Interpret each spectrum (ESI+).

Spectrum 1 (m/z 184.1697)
81.0700 / 16.65% [C6H9+]
82.0735 / 7.01%
83.0856 / 30.93% [C6H11+]
85.0649 / 5.35% [C5H9O+ (C6H13N lost)]
86.0602 / 6.38% [C4H8NO+ (C7H14 lost)]
93.0699 / 13.73% [C7H9+ (C4H13NO lost)]
95.0856 / 11.60% [C7H11+ (C4H11NO lost)]
97.0650 / 12.49% [C6H9O+ (C5H13N lost)]
97.1012 / 5.44% [C7H13+ (C4H9NO lost)]
100.0757 / 11.80% [C5H10NO+ (C6H12 lost)]
107.0856 / 12.55% [C8H11+ (C3H11NO lost)]
109.1010 / 8.23% [C8H13+ (C3H9NO lost)]
111.0805 / 11.93% [C7H11O+ (C4H11N lost)]
114.0913 / 13.12% [C6H12NO+ (C5H10 lost)]
121.1012 / 17.82% [C9H13+ (C2H9NO lost)]
122.1045 / 10.65%
123.1168 / 27.76% [C9H15+ (C2H7NO lost)]
124.1202 / 100.00%
125.1328 / 5.61% [C9H17+ (C2H5NO lost)]
128.0790 / 4.76%
128.1070 / 5.45% [C7H14NO+ (C4H8 lost)]
148.1201 / 21.88%
149.1326 / 50.10% [C11H17+ (H2O + NH3 lost)]
161.0122 / 5.29%
166.0865 / 4.79%
166.1307 / 17.57%
167.1432 / 30.22% [C11H19O+ (NH3 lost)]
184.1695 / 47.39% [precursor]
Which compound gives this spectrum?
Composition C11H22NO+; not identified further. Eluted at 8.7 min.

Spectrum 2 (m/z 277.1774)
81.0701 / 6.03% [C6H9+]
83.0857 / 4.55% [C6H11+]
93.0699 / 7.43% [C7H9+]
95.0857 / 5.60% [C7H11+]
97.0650 / 2.54% [C6H9O+]
105.0701 / 2.60% [C8H9+]
107.0856 / 7.04% [C8H11+]
109.1013 / 4.57% [C8H13+]
119.0856 / 3.80% [C9H11+]
121.1015 / 5.52% [C9H13+]
125.0962 / 4.09% [C8H13O+]
131.0856 / 3.05% [C10H11+]
133.1015 / 2.76% [C10H13+]
135.0805 / 2.22% [C9H11O+]
135.1165 / 2.24% [C10H15+]
145.1011 / 4.14% [C11H13+]
149.1326 / 14.97% [C11H17+]
159.1170 / 3.71% [C12H15+]
167.1433 / 7.26% [C11H19O+]
171.1170 / 2.84% [C13H15+]
171.1383 / 2.94% [C10H19O2+]
199.1487 / 2.29% [C15H19+ (H7NaO3 lost)]
241.1587 / 2.48%
241.1797 / 15.36% [C14H25O3+ (CHNa lost)]
259.1361 / 4.09%
259.1646 / 5.51%
259.1911 / 4.53%
277.1774 / 100.00% [precursor]
Annotation?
Ion formula probably C15H26NaO3+. Eluted at 8.7 min.

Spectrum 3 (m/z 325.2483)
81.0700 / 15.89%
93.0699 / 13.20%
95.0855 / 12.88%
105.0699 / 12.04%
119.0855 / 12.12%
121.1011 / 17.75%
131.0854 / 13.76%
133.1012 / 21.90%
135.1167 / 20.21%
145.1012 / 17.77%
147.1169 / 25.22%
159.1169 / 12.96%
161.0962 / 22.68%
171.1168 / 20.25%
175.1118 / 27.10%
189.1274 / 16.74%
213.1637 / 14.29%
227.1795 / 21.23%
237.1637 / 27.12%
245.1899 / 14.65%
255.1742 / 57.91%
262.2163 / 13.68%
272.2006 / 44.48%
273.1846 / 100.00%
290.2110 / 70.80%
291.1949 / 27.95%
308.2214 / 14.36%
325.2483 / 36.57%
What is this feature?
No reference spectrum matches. Ranked ion formulas (unconfirmed): C18H33N2O3+, score 0.59. Top candidate: [M+H]+ of C18H32N2O3. If C18H33N2O3+: fragments: 308.2214 C18H30NO3+, 290.2110 C18H28NO2+, 272.2006 C18H26NO+, 262.2163 C17H28NO+, 245.1899 C17H25O+, 227.1795 C17H23+, 213.1637 C16H21+, 175.1118 C12H15O+, 171.1168 C13H15+, 161.0962 C11H13O+, 159.1169 C12H15+, 147.1169 C11H15+, 145.1012 C11H13+, 135.1167 C10H15+, 133.1012 C10H13+, 131.0854 C10H11+, 121.1011 C9H13+, 119.0855 C9H11+, 105.0699 C8H9+, 95.0855 C7H11+, 93.0699 C7H9+, 81.0700 C6H9+. Mass differences fit NH3 to 308.2214, H2O + NH3 to 290.2110. Eluted at 8.7 min.
